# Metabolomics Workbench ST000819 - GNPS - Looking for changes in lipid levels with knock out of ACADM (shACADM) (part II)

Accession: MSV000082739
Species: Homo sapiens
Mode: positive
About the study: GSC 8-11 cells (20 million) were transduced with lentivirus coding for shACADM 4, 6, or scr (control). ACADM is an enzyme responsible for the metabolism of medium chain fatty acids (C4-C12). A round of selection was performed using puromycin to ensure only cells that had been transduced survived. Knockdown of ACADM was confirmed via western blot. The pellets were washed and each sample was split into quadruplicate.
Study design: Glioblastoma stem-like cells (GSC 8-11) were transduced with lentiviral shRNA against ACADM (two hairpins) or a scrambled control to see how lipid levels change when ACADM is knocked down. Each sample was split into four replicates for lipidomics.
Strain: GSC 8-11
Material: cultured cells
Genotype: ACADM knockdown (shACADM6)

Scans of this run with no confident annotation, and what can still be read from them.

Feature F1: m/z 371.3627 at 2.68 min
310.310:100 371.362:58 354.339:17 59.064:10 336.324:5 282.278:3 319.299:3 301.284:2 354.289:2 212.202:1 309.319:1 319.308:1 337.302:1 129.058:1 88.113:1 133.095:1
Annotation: C22H47N2O2+; most likely C22H46N2O2 as [M+H]+. No structure assigned. This scan alone may not settle the call.
Peak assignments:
310.310 C20H40NO+ loss of C2H7NO
336.324 C22H42NO+ loss of H2O + NH3
371.362 C22H47N2O2+ precursor
Possible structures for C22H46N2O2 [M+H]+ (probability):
35% N-[2-(2-hydroxyethylamino)ethyl]octadecanamide, CCCCCCCCCCCCCCCCCC(=O)NCCNCCO
13% N-(2-aminoethyl)-N-(2-hydroxyethyl)octadecanamide, CCCCCCCCCCCCCCCCCC(=O)N(CCN)CCO
52% none of these

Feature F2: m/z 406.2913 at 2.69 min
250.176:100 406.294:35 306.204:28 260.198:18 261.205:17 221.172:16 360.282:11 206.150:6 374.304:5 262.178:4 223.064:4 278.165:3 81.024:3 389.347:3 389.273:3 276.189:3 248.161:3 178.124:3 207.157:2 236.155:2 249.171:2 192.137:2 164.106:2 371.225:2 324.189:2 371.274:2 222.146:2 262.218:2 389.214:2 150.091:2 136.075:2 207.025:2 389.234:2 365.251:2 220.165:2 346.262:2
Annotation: Tentative composition C22H41NNaO4+.
Peak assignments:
206.150 C11H21NNaO+
250.176 C13H25NNaO2+
260.198 C15H27NNaO+
261.205 C14H29O4+
306.204 C16H29NNaO3+
406.294 C22H41NNaO4+ precursor

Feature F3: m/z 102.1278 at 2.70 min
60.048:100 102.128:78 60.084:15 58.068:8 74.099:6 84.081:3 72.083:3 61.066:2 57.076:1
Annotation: Tentative composition C6H16N+. Much of the strong signal is not assigned to this ion.

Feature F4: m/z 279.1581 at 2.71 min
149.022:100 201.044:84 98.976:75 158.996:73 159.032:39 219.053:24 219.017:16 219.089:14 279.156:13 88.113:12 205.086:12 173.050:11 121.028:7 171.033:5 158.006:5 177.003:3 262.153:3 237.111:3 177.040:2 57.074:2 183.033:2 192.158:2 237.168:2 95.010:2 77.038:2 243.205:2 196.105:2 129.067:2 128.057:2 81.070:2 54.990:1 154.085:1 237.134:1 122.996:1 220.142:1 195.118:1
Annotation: Likely calcium adduct ion: CaC10H27N2O4+.

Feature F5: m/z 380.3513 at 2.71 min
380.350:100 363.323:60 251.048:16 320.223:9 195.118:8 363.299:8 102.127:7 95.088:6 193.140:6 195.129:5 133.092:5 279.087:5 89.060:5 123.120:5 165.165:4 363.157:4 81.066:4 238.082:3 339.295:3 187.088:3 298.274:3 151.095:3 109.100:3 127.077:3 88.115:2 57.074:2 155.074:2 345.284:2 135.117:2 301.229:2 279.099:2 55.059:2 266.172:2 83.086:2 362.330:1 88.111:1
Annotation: Tentative composition C24H46NO2+.
Peak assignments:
109.100 C8H13+
165.165 C12H21+
298.274 C18H36NO2+ loss of C6H10
363.323 C24H43O2+ loss of NH3
380.350 C24H46NO2+ precursor

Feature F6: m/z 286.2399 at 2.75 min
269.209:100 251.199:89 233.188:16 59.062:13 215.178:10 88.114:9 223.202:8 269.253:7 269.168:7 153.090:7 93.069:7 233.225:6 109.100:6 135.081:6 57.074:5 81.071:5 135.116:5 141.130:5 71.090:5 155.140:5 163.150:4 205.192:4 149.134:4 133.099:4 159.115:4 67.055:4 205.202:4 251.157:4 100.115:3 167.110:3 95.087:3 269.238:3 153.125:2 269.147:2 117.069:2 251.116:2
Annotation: Tentative composition C16H32NO3+.
Peak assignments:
81.071 C6H9+
93.069 C7H9+
109.100 C8H13+
135.081 C9H11O+
135.116 C10H15+
153.090 C9H13O2+
215.178 C16H23+ loss of H9NO3
233.188 C16H25O+ loss of 2 H2O + NH3
251.199 C16H27O2+ loss of H2O + NH3
269.209 C16H29O3+ loss of NH3

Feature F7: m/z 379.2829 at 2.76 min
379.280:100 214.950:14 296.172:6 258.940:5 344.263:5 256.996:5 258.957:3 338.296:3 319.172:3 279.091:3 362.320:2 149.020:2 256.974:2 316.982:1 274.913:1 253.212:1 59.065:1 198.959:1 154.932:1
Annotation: Tentative composition C21H40NaO4+. Another ion of the same compound would help confirm this.

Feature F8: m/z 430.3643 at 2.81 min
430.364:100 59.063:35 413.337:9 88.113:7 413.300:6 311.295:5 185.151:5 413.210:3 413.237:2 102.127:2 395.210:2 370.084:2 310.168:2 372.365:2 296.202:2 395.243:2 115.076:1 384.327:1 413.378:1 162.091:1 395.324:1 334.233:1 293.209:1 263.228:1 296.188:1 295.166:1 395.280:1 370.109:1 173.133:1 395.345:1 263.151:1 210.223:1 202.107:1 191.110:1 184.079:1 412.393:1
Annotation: Precursor loses NH3 to 413.337. Fragments with one fitting formula: 102.127 C6H16N+, 88.113 C5H14N+. No confident formula. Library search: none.

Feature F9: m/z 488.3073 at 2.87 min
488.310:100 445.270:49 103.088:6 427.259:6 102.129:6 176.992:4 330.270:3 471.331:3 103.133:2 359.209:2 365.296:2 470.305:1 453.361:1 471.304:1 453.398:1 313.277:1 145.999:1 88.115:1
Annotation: Tentatively the lipid LPE O-18:1 (C23H48NO6P, [M+Na]+). This scan alone may not settle the call.
Peak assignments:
176.992 C3H7NaO5P+
427.259 C21H41NaO5P+ loss of C2H7NO
445.270 C21H43NaO6P+ loss of C2H5N
488.310 C23H48NNaO6P+ precursor

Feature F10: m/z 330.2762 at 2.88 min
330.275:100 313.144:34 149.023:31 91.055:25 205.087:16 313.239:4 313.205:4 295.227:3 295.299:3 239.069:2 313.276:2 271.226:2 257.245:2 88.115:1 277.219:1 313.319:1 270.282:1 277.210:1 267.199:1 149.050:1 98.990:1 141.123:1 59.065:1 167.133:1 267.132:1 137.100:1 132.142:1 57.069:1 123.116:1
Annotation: Composition C20H37NNaO+; not identified further. Another ion of the same compound would help confirm this.

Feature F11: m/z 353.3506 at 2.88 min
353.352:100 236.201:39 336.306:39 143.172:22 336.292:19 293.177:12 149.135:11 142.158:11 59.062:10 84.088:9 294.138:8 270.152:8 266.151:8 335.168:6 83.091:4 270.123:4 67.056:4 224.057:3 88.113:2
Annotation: Fragments with one fitting formula: 142.158 C9H20N+, 88.113 C5H14N+. No confident formula. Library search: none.

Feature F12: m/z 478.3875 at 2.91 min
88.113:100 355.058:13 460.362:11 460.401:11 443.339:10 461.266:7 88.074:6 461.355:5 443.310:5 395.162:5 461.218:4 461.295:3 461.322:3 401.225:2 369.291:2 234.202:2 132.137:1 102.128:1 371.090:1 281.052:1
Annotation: Fragments with one fitting formula: 88.113 C5H14N+. Ranked ion formulas (unconfirmed): C29H52NO4+ (29% of fragment height). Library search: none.

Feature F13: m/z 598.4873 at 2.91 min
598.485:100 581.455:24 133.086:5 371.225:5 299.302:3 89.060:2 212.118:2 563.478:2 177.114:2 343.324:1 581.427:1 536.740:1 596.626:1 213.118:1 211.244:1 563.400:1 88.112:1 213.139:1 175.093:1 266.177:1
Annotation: Fragments with one fitting formula: 133.086 C6H13O3+, 89.060 C4H9O2+. No confident formula. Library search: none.

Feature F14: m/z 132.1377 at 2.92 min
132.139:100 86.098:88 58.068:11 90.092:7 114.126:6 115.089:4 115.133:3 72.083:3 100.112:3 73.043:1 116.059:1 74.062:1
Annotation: Tentative composition C7H18NO+. This scan alone may not settle the call.

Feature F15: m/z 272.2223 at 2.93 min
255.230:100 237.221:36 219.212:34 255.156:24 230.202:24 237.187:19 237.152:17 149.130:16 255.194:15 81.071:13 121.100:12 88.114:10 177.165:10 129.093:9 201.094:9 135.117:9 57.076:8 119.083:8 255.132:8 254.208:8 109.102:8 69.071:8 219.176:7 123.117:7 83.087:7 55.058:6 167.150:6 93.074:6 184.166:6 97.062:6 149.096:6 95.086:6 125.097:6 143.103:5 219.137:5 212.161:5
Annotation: Tentative composition C15H30NO3+. Much of the strong signal is not assigned to this ion.
